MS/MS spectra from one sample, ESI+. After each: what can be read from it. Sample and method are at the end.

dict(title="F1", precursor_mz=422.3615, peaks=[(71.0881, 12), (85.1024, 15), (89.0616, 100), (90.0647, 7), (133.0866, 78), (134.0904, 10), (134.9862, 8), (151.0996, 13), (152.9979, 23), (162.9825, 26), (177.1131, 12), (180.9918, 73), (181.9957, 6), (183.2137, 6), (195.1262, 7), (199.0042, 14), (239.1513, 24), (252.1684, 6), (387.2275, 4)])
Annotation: Low-mass fragments fit 89.0616 C4H9O2+, 85.1024 C6H13+. Commonly read as 89.0616 (polyethylene glycol unit), though other structures fit. It comes off at 7.7 min.

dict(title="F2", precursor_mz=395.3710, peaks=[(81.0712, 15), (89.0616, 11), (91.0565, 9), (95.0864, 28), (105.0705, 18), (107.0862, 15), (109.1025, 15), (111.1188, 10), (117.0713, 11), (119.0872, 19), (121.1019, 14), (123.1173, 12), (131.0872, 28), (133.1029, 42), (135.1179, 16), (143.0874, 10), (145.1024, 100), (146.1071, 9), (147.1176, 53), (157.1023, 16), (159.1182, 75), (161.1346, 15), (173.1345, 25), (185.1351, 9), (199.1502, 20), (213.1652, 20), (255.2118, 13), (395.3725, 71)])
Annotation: Ion C29H47+, likely [M+H-2H2O]+ of C29H50O2; structure open. Likely class: Steroids and steroid derivatives. It comes off at 7.8 min.
Annotated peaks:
m/z 81.0712 C6H9+
m/z 95.0864 C7H11+
m/z 105.0705 C8H9+
m/z 107.0862 C8H11+
m/z 109.1025 C8H13+
m/z 111.1188 C8H15+
m/z 117.0713 C9H9+
m/z 119.0872 C9H11+
m/z 121.1019 C9H13+
m/z 123.1173 C9H15+
m/z 131.0872 C10H11+
m/z 133.1029 C10H13+
m/z 135.1179 C10H15+
m/z 143.0874 C11H11+
m/z 145.1024 C11H13+
m/z 147.1176 C11H15+
m/z 157.1023 C12H13+
m/z 159.1182 C12H15+
m/z 161.1346 C12H17+
m/z 173.1345 C13H17+
m/z 199.1502 C15H19+
m/z 213.1652 C16H21+
m/z 255.2118 C19H27+
m/z 395.3725 C29H47+ precursor

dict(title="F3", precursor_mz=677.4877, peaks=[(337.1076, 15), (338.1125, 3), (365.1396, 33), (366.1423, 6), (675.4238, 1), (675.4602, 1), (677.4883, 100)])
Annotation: Ion formula probably C34H70NaO11+. This ion alone may not settle the call. It comes off at 7.8 min.

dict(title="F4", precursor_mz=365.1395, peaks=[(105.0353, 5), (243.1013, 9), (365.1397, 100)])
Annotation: Ion C20H22NaO5+, likely [M+Na]+ of C20H22O5; structure open. Likely class: Benzene and substituted derivatives. A better scan would help confirm this. It comes off at 7.8 min.
Possible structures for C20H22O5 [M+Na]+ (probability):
0.23 Di(propylene glycol) dibenzoate, CC(COCC(C)OC(=O)c1ccccc1)OC(=O)c1ccccc1
0.16 2-(2-benzoyloxypropoxy)propyl benzoate, CC(COC(=O)c1ccccc1)OCC(C)OC(=O)c1ccccc1
0.12 3-(3-benzoyloxypropoxy)propyl benzoate, O=C(OCCCOCCCOC(=O)c1ccccc1)c1ccccc1
0.05 2-(1-benzoyloxypropan-2-yloxy)propyl benzoate, CC(COC(=O)c1ccccc1)OC(C)COC(=O)c1ccccc1
0.44 something else
Annotated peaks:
m/z 105.0353 C7H5O+
m/z 365.1397 C20H22NaO5+ precursor

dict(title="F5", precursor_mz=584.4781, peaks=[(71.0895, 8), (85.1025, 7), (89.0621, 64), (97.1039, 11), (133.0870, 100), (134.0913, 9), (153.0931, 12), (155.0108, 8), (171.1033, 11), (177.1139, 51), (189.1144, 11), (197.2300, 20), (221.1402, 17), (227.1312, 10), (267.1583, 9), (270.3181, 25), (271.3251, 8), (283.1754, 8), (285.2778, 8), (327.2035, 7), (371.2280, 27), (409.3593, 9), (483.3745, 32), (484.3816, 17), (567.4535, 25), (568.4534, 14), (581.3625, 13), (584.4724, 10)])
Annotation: Ion formula probably C30H66NO9+. A better scan would help confirm this. It comes off at 7.9 min.
Annotated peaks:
m/z 85.1025 C6H13+
m/z 133.0870 C6H13O3+
m/z 153.0931 C9H13O2+
m/z 171.1033 C9H15O3+
m/z 177.1139 C8H17O4+
m/z 221.1402 C10H21O5+
m/z 267.1583 C15H23O4+
m/z 270.3181 C18H40N+
m/z 283.1754 C12H27O7+
m/z 285.2778 C18H37O2+
m/z 327.2035 C14H31O8+
m/z 371.2280 C16H35O9+
m/z 567.4535 C30H63O9+
m/z 584.4724 C30H66NO9+ precursor

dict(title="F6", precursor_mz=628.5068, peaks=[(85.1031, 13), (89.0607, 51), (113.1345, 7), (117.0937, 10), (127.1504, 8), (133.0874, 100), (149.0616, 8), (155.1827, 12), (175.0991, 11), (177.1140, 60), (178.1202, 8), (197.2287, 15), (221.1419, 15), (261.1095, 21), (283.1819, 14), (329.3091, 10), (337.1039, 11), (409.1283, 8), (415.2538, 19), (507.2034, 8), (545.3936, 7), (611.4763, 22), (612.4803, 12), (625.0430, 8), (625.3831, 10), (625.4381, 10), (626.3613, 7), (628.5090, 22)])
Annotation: Ion formula probably C32H70NO10+. A better scan would help confirm this. It comes off at 7.9 min.
Possible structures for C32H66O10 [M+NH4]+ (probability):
0.30 CCCCCCCCCCCCCCOCCOCCOCCOCCOCCOCCOCCOCCOCCO
0.04 CCCCCCCCOCCOCCOCCOCCOCCOCCOCCOCCOCCOCCCCCC
0.03 CCCCCCCOCCOCCOCCOCCOCCOCCOCCOCCOCCOCCCCCCC
0.63 something else
Annotated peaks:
m/z 85.1031 C6H13+
m/z 89.0607 C4H9O2+
m/z 113.1345 C8H17+
m/z 133.0874 C6H13O3+
m/z 149.0616 C9H9O2+
m/z 177.1140 C8H17O4+
m/z 197.2287 C14H29+
m/z 415.2538 C18H39O10+
m/z 611.4763 C32H67O10+

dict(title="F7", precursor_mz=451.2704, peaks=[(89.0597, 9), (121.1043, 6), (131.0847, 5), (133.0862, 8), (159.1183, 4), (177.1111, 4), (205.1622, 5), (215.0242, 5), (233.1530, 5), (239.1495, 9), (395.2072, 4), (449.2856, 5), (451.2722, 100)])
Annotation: Ion C23H40NaO7+, likely [M+Na]+ of C23H40O7; structure open. This ion alone may not settle the call. It comes off at 7.9 min.
Annotated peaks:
m/z 89.0597 C4H9O2+
m/z 133.0862 C6H13O3+
m/z 159.1183 C12H15+
m/z 177.1111 C8H17O4+
m/z 239.1495 C10H23O6+
m/z 395.2072 C19H32NaO7+
m/z 451.2722 C23H40NaO7+ precursor

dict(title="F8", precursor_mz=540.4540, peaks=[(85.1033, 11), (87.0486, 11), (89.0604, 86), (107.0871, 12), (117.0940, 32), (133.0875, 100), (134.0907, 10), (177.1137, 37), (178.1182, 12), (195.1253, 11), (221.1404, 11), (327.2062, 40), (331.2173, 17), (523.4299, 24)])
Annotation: Tentatively CCCCCCCCCCCCCCOCCOCCOCCOCCOCCOCCOCCO or a related isomer (C28H58O8, [M+NH4]+). A better scan would help confirm this. It comes off at 7.9 min.
Possible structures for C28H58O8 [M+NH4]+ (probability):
0.54 CCCCCCCCCCCCCCOCCOCCOCCOCCOCCOCCOCCO
0.46 something else
Annotated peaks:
m/z 107.0871 C8H11+

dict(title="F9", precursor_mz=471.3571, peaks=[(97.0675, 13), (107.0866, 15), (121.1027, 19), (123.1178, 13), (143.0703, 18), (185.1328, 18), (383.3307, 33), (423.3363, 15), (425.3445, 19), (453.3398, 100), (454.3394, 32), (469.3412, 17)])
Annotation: Ion formula probably C29H47N2O3+. A better scan would help confirm this. It comes off at 7.9 min.

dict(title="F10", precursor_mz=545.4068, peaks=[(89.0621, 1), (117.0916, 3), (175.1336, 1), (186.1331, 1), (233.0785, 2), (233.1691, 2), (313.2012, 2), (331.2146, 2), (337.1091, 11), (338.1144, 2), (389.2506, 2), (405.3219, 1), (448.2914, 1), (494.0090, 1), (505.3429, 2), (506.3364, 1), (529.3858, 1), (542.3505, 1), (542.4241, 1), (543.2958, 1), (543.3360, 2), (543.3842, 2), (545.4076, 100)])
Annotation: Ion formula probably C28H58NaO8+. This ion alone may not settle the call. It comes off at 8.0 min.

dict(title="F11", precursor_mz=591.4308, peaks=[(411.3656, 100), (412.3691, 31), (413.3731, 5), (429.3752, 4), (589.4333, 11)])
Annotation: Ion formula probably C35H59O7+. A better scan would help confirm this. It comes off at 8.0 min.
Possible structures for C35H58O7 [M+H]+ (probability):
0.18 CCC(CCC(C)C1CCC2C3C(=O)C=C4CC(OC5OC(CO)C(O)C(O)C5O)CCC4(C)C3CCC12C)C(C)C
0.82 something else
Annotated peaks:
m/z 411.3656 C29H47O+

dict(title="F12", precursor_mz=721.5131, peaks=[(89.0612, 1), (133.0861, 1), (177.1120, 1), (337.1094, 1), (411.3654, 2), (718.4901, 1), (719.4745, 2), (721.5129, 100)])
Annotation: Ion formula probably C36H74NaO12+. This ion alone may not settle the call. It comes off at 8.0 min.

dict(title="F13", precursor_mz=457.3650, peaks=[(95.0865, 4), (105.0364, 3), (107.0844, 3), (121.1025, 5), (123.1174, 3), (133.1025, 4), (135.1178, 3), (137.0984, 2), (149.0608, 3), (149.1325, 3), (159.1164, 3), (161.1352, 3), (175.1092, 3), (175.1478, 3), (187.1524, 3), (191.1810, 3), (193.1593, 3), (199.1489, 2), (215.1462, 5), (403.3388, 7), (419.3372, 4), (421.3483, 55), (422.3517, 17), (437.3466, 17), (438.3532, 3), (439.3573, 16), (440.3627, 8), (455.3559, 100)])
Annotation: Ion formula probably C30H47O3+. The selected precursor is its M+2 isotope peak. It comes off at 8.1 min.

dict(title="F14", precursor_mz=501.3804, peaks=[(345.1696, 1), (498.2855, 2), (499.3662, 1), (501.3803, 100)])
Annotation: Ion formula probably C26H54NaO7+. This ion alone may not settle the call. It comes off at 8.1 min.

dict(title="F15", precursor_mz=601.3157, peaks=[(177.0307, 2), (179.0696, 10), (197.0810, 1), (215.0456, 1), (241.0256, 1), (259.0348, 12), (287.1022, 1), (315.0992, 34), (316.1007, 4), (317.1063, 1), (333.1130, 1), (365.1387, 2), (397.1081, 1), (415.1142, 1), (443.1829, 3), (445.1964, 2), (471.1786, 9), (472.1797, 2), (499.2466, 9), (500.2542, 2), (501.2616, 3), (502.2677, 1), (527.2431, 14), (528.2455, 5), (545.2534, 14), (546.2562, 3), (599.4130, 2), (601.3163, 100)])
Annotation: Ion C28H51NaO10P+, likely [M+Na]+ of C28H51O10P; structure open. A better scan would help confirm this. It comes off at 8.2 min.
Annotated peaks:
m/z 443.1829 C19H33NaO8P+
m/z 471.1786 C20H33NaO9P+
m/z 527.2431 C24H41NaO9P+
m/z 545.2534 C24H43NaO10P+
m/z 601.3163 C28H51NaO10P+ precursor

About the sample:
Species: Homo sapiens
Instrument: maXis
Preparation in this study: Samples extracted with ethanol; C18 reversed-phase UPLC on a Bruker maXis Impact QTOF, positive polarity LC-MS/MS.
Material: feces
Clinical group: healthy late preterm infant
Method: C18 RP-UPLC maXis Impact positive mode
